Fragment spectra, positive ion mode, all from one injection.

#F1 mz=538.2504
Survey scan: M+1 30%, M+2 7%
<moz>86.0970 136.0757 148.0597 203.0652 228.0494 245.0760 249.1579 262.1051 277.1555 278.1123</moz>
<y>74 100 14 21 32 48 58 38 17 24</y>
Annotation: Fragments with one fitting formula: 136.0757 C8H10NO+, 86.0970 C5H12N+. Retention 4.8 min. CE 30.

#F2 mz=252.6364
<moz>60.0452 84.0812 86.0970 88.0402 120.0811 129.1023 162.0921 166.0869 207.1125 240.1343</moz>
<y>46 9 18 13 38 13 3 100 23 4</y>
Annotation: Unassigned. The spectrum may be mixed. Retention 4.9 min. CE 30.

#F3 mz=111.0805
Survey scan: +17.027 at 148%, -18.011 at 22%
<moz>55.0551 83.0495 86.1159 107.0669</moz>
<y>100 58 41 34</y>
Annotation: Tentative composition C7H11O+. Retention 5.1 min. CE 30.
Peaks: 55.0551: C4H7+ (C3H4O lost) | 83.0495: C5H7O+ (C2H4 lost)

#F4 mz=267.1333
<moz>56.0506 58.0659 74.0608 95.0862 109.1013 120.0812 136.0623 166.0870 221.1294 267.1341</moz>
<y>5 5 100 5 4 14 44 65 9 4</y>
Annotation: Likely H-Thr-Phe-OH, CC(O)C(N)C(=O)NC(Cc1ccccc1)C(=O)O or a close isomer (C13H18N2O4, [M+H]+). Likely class: Carboxylic acids and derivatives. Retention 5.2 min. CE 30.
Peaks: 56.0506: C3H6N+ | 58.0659: C3H8N+ | 74.0608: C3H8NO+ | 95.0862: C7H11+ | 109.1013: C8H13+ | 120.0812: C8H10N+ | 166.0870: C9H12NO2+ | 221.1294: C12H17N2O2+ (CH2O2 lost) | 267.1341: C13H19N2O4+ (precursor)
Structure candidates for C13H18N2O4 [M+H]+, most likely first: H-Thr-Phe-OH, CC(O)C(N)C(=O)NC(Cc1ccccc1)C(=O)O, p=0.77 | other, p=0.23

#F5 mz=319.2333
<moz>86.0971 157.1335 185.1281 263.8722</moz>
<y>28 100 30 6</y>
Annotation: Tentative composition C14H31N4O4+. Retention 5.3 min. CE 30.
Peaks: 86.0971: C5H12N+ | 157.1335: C8H17N2O+

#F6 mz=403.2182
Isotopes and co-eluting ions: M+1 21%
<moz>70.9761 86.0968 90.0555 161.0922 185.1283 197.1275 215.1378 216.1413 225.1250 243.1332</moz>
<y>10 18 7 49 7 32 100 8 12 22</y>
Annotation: Fragments with one fitting formula: 161.0922 C6H13N2O3+, 90.0555 C3H8NO2+, 86.0968 C5H12N+. Retention 5.4 min. CE 30.

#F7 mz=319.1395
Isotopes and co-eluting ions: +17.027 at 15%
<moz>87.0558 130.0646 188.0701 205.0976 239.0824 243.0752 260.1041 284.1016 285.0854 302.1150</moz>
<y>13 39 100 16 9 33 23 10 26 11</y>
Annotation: Likely Asn-Trp, NC(=O)CC(N)C(=O)NC(Cc1c[nH]c2ccccc12)C(=O)O or a close isomer (C15H18N4O4, [M+H]+). Likely class: Carboxylic acids and derivatives. Retention 5.7 min. CE 30.
Peaks: 87.0558: C3H7N2O+ | 188.0701: C9H8N4O+• | 205.0976: C11H13N2O2+ | 239.0824: C14H11N2O2+ (CH8N2O2 lost) | 260.1041: C13H14N3O3+ (C2H5NO lost) | 302.1150: C15H16N3O4+ (NH3 lost)
Structure candidates for C15H18N4O4 [M+H]+, most likely first: Asn-Trp, NC(=O)CC(N)C(=O)NC(Cc1c[nH]c2ccccc12)C(=O)O, p=0.72 | other, p=0.28

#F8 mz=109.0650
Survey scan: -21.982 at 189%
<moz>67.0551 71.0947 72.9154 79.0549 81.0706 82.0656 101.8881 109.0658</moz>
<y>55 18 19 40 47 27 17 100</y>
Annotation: Ion C7H9O+, likely [M+H]+ of C7H8O; structure open. A better scan would help confirm this. Retention 6.0 min. CE 30.
Peaks: 67.0551: C5H7+ (C2H2O lost) | 79.0549: C6H7+ (CH2O lost) | 81.0706: C6H9+ (CO lost) | 109.0658: C7H9O+ (precursor)
Structure candidates for C7H8O [M+H]+, most likely first: Benzyl alcohol, OCc1ccccc1, p=0.38 | tricyclo[4.1.0.02,7]hept-4-en-3-ol, OC1C=CC2C3C1C23, p=0.07 | bicyclo[3.2.0]hepta-3,6-dien-2-ol, OC1C=CC2C=CC12, p=0.05 | O-Cresol, Cc1ccccc1O, p=0.04 | other, p=0.46

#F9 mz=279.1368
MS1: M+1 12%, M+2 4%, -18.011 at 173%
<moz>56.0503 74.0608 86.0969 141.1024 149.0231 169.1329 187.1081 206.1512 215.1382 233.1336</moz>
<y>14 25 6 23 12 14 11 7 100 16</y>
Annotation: Ion C11H23N2O4S+, likely [M+H]+ of C11H22N2O4S; structure open. Retention 6.3 min. CE 30.

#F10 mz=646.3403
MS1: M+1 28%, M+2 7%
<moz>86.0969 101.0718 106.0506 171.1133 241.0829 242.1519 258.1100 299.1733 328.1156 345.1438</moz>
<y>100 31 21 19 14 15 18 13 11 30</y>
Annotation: Fragments with one fitting formula: 171.1133 C8H15N2O2+, 106.0506 C3H8NO3+, 101.0718 C4H9N2O+, 86.0969 C5H12N+. Retention 6.7 min. CE 30.

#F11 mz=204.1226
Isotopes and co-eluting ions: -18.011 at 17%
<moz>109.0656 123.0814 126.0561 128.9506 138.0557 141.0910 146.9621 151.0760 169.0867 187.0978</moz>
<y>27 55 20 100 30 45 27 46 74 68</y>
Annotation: Composition C9H18NO4+; not identified further. Retention 7.1 min. CE 30.
Peaks: 109.0656: C7H9O+ (C2H9NO3 lost) | 123.0814: C8H11O+ (CH7NO3 lost) | 141.0910: C8H13O2+ (CH5NO2 lost) | 151.0760: C9H11O2+ (2 H2O + NH3 lost) | 169.0867: C9H13O3+ (H2O + NH3 lost) | 187.0978: C9H15O4+ (NH3 lost)

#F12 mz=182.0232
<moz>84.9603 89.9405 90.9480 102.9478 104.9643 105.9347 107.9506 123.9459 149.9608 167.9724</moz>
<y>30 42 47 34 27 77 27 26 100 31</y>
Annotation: Likely inorganic or metal-containing ion. Retention 7.1 min. CE 30.

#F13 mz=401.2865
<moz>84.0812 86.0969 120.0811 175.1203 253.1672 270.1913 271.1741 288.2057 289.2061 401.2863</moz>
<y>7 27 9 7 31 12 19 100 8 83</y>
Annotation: Likely leucylisoleucylarginine, CCC(C)C(NC(=O)C(N)CC(C)C)C(=O)NC(CCCN=C(N)N)C(=O)O or a close isomer (C18H36N6O4, [M+H]+). Likely class: Polypeptides. Retention 7.3 min. CE 30.
Peaks: 84.0812: C5H10N+ | 86.0969: C5H12N+ | 120.0811: C8H10N+ | 175.1203: C6H15N4O2+ | 253.1672: C12H21N4O2+ | 401.2863: C18H37N6O4+ (precursor)

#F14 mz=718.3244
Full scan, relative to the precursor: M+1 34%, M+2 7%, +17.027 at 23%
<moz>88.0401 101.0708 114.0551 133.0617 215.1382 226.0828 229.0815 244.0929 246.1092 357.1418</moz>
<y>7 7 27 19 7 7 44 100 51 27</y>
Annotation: Fragments with one fitting formula: 114.0551 C5H8NO2+, 88.0401 C3H6NO2+. Retention 7.3 min. CE 30.

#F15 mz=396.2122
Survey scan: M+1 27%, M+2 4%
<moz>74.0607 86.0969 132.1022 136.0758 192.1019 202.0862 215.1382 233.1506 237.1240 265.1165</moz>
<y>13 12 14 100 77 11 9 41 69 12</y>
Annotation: Tentatively Tyr-Leu-Thr, CC(C)CC(NC(=O)C(N)Cc1ccc(O)cc1)C(=O)NC(C(=O)O)C(C)O or a related isomer (C19H29N3O6, [M+H]+). Retention 7.6 min. CE 30.
Peaks: 74.0607: C3H8NO+ | 86.0969: C5H12N+ | 132.1022: C6H14NO2+ | 136.0758: C8H10NO+ | 192.1019: C11H14NO2+ | 202.0862: C12H12NO2+ | 233.1506: C10H21N2O4+ | 237.1240: C12H17N2O3+

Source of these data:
Organism: Homo sapiens
Instrument: Agilent 6545 QTOF
Preparation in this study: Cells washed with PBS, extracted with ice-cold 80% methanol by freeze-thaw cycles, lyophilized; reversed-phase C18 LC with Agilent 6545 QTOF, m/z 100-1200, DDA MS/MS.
Extract: 80% methanol
Strain: MDA-MB-231
Genotype: KDM2B knockdown (shKDM2B)
Material: breast cancer cells
Sample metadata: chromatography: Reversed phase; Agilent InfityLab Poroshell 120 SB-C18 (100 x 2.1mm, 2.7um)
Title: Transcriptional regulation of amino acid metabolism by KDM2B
